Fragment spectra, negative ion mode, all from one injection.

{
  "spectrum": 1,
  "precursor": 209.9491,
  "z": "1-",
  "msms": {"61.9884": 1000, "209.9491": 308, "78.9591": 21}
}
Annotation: Likely inorganic or metal-containing ion. This scan alone may not settle the call. Retention time: 46 s. Collision energy 77.

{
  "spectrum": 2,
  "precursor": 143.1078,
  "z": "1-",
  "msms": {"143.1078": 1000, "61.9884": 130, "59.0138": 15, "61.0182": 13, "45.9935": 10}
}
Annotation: Composition C8H15O2-; not identified further. Retention time: 47 s. Collision energy 77.

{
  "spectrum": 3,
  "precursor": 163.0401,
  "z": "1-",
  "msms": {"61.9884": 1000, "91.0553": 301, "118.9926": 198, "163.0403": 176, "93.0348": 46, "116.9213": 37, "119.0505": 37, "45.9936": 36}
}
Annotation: Composition C9H7O3-; not identified further. Some main peaks are unassigned, so the spectrum may be mixed. Retention time: 47 s. Collision energy 77.

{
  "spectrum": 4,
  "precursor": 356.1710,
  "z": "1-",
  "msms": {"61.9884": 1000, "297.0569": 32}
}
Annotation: Composition C17H26NO7-; not identified further. This scan alone may not settle the call. Retention time: 47 s. Collision energy 77.

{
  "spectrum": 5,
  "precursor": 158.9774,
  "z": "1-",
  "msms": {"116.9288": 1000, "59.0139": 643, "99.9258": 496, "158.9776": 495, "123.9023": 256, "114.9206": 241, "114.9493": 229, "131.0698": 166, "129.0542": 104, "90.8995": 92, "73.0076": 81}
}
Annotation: Composition C7H5Cl2-; not identified further. May be an in-source fragment. Some main peaks are unassigned, so the spectrum may be mixed. Retention time: 48 s. Collision energy 77.

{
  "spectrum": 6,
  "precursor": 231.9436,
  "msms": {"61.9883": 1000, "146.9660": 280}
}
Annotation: Likely inorganic or metal-containing ion. Retention time: 47 s. Collision energy 77.

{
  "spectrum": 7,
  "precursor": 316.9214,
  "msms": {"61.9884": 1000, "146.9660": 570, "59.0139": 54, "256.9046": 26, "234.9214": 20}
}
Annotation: Reads as salt cluster ion (N4O12Na3-). Retention time: 47 s. Collision energy 77.

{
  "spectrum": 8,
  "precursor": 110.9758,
  "msms": {"110.9758": [1000, "precursor"], "79.9574": 287, "95.9523": 59, "80.9652": [20, "HO3S-"], "41.9986": 11}
}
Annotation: Likely Methyl bisulfate, COS(=O)(=O)O (CH4O4S, [M-H]-). Likely class: Organic sulfuric acids and derivatives. Retention time: 46 s. Collision energy 77.
Structure candidates for CH4O4S [M-H]-, most likely first: Methyl bisulfate, COS(=O)(=O)O 81% | something else 19%

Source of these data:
Source: Mus musculus
MS platform: Thermo orbitrap exploris 240
Genotype: control (empty vector)
Time: 24 h
Treatment: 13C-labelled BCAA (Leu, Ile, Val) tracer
Material: differentiated brown adipocytes
Sample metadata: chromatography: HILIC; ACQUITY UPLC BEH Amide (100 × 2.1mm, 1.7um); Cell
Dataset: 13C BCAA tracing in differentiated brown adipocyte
